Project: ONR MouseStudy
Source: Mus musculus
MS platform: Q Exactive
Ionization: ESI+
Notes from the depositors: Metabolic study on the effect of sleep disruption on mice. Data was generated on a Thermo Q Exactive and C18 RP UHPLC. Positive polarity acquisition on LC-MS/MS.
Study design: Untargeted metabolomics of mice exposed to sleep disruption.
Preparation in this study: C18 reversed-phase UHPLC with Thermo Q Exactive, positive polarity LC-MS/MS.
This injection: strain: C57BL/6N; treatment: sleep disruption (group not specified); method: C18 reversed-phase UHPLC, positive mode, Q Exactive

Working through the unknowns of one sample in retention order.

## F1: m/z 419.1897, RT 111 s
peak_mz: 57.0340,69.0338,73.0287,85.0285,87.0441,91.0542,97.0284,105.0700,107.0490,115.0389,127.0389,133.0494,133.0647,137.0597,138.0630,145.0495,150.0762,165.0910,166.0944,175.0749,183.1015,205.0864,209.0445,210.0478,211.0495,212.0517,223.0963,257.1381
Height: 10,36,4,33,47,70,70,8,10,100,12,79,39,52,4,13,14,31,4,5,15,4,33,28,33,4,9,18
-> C19H31O10+; most likely C19H30O10 as [M+H]+. No structure assigned. (p = 0.84).
Possible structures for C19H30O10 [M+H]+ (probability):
- OCC1(O)COC(OCC2OC(OC=C3CCC4CC3C4)C(O)C(O)C2O)C1O (in silico): 8%
- COc1cc(CCCO)ccc1OC(CO)COC1OC(CO)C(O)C(O)C1O: 4%
- other: 88%
Peak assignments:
- 57.0340 C3H5O+
- 69.0338 C4H5O+
- 73.0287 C3H5O2+
- 85.0285 C4H5O2+
- 87.0441 C4H7O2+
- 91.0542 C7H7+
- 97.0284 C5H5O2+
- 105.0700 C8H9+
- 107.0490 C7H7O+
- 115.0389 C5H7O3+
- 127.0389 C6H7O3+
- 133.0494 C5H9O4+
- 133.0647 C9H9O+
- 145.0495 C6H9O4+
- 165.0910 C10H13O2+
- 175.0749 C11H11O2+
- 183.1015 C10H15O3+
- 205.0864 C12H13O3+
- 209.0445 C10H9O5+
- 223.0963 C12H15O4+
- 257.1381 C13H21O5+

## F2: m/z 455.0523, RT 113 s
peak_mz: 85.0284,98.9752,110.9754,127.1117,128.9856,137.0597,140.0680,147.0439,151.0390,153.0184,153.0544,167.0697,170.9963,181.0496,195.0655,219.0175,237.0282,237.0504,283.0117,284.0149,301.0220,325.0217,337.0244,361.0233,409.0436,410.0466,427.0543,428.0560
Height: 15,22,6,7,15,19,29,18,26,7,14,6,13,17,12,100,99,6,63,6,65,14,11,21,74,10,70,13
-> Reads as metal adduct ion. (p = 0.52)

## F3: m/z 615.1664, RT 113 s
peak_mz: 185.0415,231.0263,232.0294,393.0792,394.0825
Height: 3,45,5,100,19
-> C28H32NaO14+; most likely C28H32O14 as [M+Na]+. No structure assigned. (p = 0.90).
Peak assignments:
- 231.0263 C10H8NaO5+

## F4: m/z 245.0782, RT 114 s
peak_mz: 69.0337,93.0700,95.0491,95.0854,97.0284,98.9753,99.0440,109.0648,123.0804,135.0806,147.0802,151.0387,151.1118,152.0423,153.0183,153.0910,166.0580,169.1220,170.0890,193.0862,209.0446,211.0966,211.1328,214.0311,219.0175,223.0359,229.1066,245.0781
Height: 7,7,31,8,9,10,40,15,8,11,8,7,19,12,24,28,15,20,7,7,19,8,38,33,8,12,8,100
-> Ion formula probably C12H14NaO4+.

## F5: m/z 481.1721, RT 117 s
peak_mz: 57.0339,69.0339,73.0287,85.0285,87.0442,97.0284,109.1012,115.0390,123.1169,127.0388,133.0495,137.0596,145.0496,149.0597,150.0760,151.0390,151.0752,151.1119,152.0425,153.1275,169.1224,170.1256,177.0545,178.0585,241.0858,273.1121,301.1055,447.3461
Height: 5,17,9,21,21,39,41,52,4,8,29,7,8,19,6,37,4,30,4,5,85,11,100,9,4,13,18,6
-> Fragments with one fitting formula: 153.1275 C10H17O+, 115.0390 C5H7O3+, 109.1012 C8H13+, 87.0442 C4H7O2+, 85.0285 C4H5O2+, 73.0287 C3H5O2+, 69.0339 C4H5O+, 57.0339 C3H5O+. Tentative formulas, best first: C23H29O11+ 0.24.

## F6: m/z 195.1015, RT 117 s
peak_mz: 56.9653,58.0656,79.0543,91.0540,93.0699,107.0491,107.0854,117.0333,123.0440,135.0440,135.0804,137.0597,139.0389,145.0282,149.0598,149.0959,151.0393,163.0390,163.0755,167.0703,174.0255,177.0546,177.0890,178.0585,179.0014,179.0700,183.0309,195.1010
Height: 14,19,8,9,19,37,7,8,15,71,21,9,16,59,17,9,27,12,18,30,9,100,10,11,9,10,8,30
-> Composition C11H15O3+; not identified further. (p = 1.00).
Peak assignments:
- 79.0543 C6H7+
- 91.0540 C7H7+
- 93.0699 C7H9+
- 107.0491 C7H7O+
- 107.0854 C8H11+
- 117.0333 C8H5O+
- 123.0440 C7H7O2+
- 135.0440 C8H7O2+
- 135.0804 C9H11O+
- 139.0389 C7H7O3+
- 149.0598 C9H9O2+
- 149.0959 C10H13O+
- 151.0393 C8H7O3+
- 163.0755 C10H11O2+
- 167.0703 C9H11O3+
- 179.0700 C10H11O3+
- 195.1010 precursor

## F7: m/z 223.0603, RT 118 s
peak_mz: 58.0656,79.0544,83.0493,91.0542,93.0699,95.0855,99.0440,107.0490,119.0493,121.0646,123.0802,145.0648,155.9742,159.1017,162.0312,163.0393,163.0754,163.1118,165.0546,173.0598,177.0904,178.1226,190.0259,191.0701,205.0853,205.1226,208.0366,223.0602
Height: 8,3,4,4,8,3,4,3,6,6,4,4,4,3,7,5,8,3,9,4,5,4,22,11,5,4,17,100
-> [M+H]+ of C11H10O5; probably Isofraxidin, COc1cc2ccc(=O)oc2c(OC)c1O or a near isomer. (p = 0.81).
Possible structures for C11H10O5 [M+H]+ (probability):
- Isofraxidin, COc1cc2ccc(=O)oc2c(OC)c1O: 17%
- Fraxidin, COc1cc2ccc(=O)oc2c(O)c1OC: 9%
- other: 74%
Peak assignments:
- 79.0544 C6H7+
- 83.0493 C5H7O+
- 91.0542 C7H7+
- 93.0699 C7H9+
- 99.0440 C5H7O2+
- 107.0490 C7H7O+
- 119.0493 C8H7O+
- 121.0646 C8H9O+
- 123.0802 C8H11O+
- 145.0648 C10H9O+
- 162.0312 C9H6O3+•
- 163.0393 C9H7O3+
- 165.0546 C9H9O3+
- 190.0259 C10H6O4+•
- 208.0366 C10H8O5+•
- 223.0602 precursor

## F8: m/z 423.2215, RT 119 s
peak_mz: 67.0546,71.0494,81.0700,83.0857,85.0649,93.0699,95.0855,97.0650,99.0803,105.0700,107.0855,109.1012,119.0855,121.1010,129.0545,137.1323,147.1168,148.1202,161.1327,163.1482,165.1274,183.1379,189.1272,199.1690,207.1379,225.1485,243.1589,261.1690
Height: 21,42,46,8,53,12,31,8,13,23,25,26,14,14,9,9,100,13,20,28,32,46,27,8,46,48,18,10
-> C19H35O10+; most likely C19H34O10 as [M+H]+. No structure assigned. (p = 0.76).
Peak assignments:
- 67.0546 C5H7+
- 71.0494 C4H7O+
- 81.0700 C6H9+
- 83.0857 C6H11+
- 85.0649 C5H9O+
- 93.0699 C7H9+
- 95.0855 C7H11+
- 97.0650 C6H9O+
- 99.0803 C6H11O+
- 105.0700 C8H9+
- 107.0855 C8H11+
- 109.1012 C8H13+
- 119.0855 C9H11+
- 121.1010 C9H13+
- 129.0545 C6H9O3+
- 137.1323 C10H17+
- 147.1168 C11H15+
- 161.1327 C12H17+
- 163.1482 C12H19+
- 165.1274 C11H17O+
- 183.1379 C11H19O2+
- 189.1272 C13H17O+
- 199.1690 C12H23O2+
- 207.1379 C13H19O2+
- 225.1485 C13H21O3+
- 243.1589 C13H23O4+
- 261.1690 C13H25O5+

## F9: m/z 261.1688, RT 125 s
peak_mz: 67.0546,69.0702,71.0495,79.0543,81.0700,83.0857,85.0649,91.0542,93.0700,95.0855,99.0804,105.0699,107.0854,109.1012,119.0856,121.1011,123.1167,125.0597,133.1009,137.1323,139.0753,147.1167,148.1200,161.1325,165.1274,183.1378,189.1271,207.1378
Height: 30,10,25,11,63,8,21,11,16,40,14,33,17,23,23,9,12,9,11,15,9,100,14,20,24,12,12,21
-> Ion formula probably C13H25O5+. A better scan would help confirm this. (p = 0.57).
Peak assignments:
- 67.0546 C5H7+
- 69.0702 C5H9+
- 71.0495 C4H7O+
- 79.0543 C6H7+
- 81.0700 C6H9+
- 83.0857 C6H11+
- 85.0649 C5H9O+
- 91.0542 C7H7+
- 93.0700 C7H9+
- 95.0855 C7H11+
- 99.0804 C6H11O+
- 105.0699 C8H9+
- 107.0854 C8H11+
- 109.1012 C8H13+
- 119.0856 C9H11+
- 121.1011 C9H13+
- 123.1167 C9H15+
- 125.0597 C7H9O2+
- 133.1009 C10H13+
- 137.1323 C10H17+
- 139.0753 C8H11O2+
- 147.1167 C11H15+
- 161.1325 C12H17+
- 165.1274 C11H17O+
- 183.1378 C11H19O2+
- 189.1271 C13H17O+
- 207.1378 C13H19O2+

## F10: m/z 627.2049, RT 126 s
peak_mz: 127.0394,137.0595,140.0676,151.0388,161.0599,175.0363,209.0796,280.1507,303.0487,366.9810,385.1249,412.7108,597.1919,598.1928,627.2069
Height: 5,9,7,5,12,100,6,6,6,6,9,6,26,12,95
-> Ion formula probably C30H36NaO13+. (p = 0.51).
Peak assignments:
- 127.0394 C6H7O3+
- 151.0388 C8H7O3+
- 161.0599 C10H9O2+
- 175.0363 C8H8NaO3+
- 385.1249 C19H22NaO7+
- 597.1919 C29H34NaO12+
- 627.2069 precursor

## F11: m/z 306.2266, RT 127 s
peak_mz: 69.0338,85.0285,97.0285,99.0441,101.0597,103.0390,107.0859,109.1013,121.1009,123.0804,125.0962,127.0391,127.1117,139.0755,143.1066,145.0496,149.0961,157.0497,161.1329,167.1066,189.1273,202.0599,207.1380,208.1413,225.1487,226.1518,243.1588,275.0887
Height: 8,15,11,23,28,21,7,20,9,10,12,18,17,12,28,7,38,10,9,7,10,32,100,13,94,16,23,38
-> Ion formula probably C15H32NO5+. Another ion of the same compound would help confirm this. (p = 0.69).
Peak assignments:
- 69.0338 C4H5O+
- 85.0285 C4H5O2+
- 97.0285 C5H5O2+
- 99.0441 C5H7O2+
- 101.0597 C5H9O2+
- 103.0390 C4H7O3+
- 107.0859 C8H11+
- 109.1013 C8H13+
- 121.1009 C9H13+
- 123.0804 C8H11O+
- 125.0962 C8H13O+
- 127.0391 C6H7O3+
- 127.1117 C8H15O+
- 139.0755 C8H11O2+
- 143.1066 C8H15O2+
- 145.0496 C6H9O4+
- 149.0961 C10H13O+
- 157.0497 C7H9O4+
- 161.1329 C12H17+
- 167.1066 C10H15O2+
- 189.1273 C13H17O+
- 207.1380 C13H19O2+
- 225.1487 C13H21O3+
- 243.1588 C13H23O4+

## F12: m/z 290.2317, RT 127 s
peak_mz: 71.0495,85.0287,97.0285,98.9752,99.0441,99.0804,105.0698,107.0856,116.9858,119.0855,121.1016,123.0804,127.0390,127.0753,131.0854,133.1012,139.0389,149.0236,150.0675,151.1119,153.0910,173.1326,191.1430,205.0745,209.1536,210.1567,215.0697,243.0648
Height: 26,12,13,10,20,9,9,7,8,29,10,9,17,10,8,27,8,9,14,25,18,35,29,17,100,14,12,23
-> Fragments with one fitting formula: 85.0287 C4H5O2+, 71.0495 C4H7O+. Tentative formulas, best first: C15H32NO4+ 0.48.

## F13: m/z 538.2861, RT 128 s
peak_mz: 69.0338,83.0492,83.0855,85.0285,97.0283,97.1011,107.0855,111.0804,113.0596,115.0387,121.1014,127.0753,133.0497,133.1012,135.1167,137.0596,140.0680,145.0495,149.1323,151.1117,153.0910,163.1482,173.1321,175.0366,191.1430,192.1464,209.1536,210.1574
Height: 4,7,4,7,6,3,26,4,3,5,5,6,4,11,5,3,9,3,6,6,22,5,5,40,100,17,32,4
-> [M+NH4]+ of C24H40O12; a weak lead is CC(C=CC1(O)C(C)CC(=O)CC1(C)C)OC1OC(COC2OCC(O)C(O)C2O)C(O)C(O)C1O or something close to it. Likely class: Fatty Acyls. (p = 0.60).
Possible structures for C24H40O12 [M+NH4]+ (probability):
- CC(C=CC1(O)C(C)CC(=O)CC1(C)C)OC1OC(COC2OCC(O)C(O)C2O)C(O)C(O)C1O: 42%
- CC(C=CC1(O)C(C)CC(=O)CC1(C)C)OC1OC(CO)C(O)C(O)C1OC1OCC(O)(CO)C1O: 7%
- other: 51%
Peak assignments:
- 69.0338 C4H5O+
- 83.0492 C5H7O+
- 83.0855 C6H11+
- 85.0285 C4H5O2+
- 97.0283 C5H5O2+
- 107.0855 C8H11+
- 115.0387 C5H7O3+
- 121.1014 C9H13+
- 127.0753 C7H11O2+
- 133.1012 C10H13+
- 135.1167 C10H15+
- 149.1323 C11H17+
- 151.1117 C10H15O+
- 153.0910 C9H13O2+
- 163.1482 C12H19+
- 173.1321 C13H17+
- 191.1430 C13H19O+
- 209.1536 C13H21O2+

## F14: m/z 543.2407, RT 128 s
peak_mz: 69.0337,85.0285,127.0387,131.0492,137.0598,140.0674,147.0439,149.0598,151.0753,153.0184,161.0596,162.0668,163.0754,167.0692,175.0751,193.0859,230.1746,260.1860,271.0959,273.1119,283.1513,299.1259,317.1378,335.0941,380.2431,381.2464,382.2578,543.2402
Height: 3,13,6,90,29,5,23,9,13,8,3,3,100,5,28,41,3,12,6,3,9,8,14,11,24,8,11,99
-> [M+Na]+ of C24H40O12; a weak lead is CC(C=CC1(O)C(C)CC(=O)CC1(C)C)OC1OC(COC2OCC(O)C(O)C2O)C(O)C(O)C1O or something close to it. Likely class: Fatty Acyls. Another ion of the same compound would help confirm this. (p = 0.58).
Peak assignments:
- 85.0285 C4H5O2+
- 127.0387 C6H7O3+
- 131.0492 C9H7O+
- 147.0439 C9H7O2+
- 149.0598 C9H9O2+
- 151.0753 C9H11O2+
- 153.0184 C7H5O4+
- 163.0754 C10H11O2+
- 167.0692 C9H11O3+
- 175.0751 C11H11O2+
- 193.0859 C11H13O3+
- 271.0959 C16H15O4+
- 283.1513 C13H24NaO5+
- 317.1378 C16H22NaO5+
- 335.0941 C11H20NaO10+
- 543.2402 precursor

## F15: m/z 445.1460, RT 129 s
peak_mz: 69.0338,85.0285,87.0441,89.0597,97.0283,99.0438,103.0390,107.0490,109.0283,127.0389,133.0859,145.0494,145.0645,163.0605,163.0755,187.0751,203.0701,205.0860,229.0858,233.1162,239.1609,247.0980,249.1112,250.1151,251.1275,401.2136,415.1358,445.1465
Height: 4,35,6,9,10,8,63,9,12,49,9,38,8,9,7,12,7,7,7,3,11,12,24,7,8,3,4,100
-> Fragments with one fitting formula: 103.0390 C4H7O3+, 89.0597 C4H9O2+, 87.0441 C4H7O2+, 85.0285 C4H5O2+, 69.0338 C4H5O+. Commonly read as 89.0597 (polyethylene glycol unit), though other structures fit. Tentative formulas, best first: C18H25N2O11+ 0.31.
